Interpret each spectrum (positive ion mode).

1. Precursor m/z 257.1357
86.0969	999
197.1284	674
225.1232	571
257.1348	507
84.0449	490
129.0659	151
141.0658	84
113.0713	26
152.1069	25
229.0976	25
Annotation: Unassigned. Retention 8.7 min.

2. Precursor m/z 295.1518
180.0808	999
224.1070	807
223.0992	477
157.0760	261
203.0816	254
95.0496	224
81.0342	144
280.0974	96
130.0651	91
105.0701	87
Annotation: Tentative composition C14H24NaO5+. This scan alone may not settle the call. Some main peaks are unassigned, so the spectrum may be mixed. Retention 8.7 min.

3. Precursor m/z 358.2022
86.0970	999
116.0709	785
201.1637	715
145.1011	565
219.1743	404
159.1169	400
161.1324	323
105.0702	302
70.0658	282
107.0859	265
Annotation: Peaks explained: 116.0709 C5H10NO2+, 86.0970 C5H12N+. Tentative composition C21H28NO4+. Retention 8.7 min.

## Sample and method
Acquired on: Q Exactive
Extract: methanol
Medium: YMS
Run type: medium control
Project: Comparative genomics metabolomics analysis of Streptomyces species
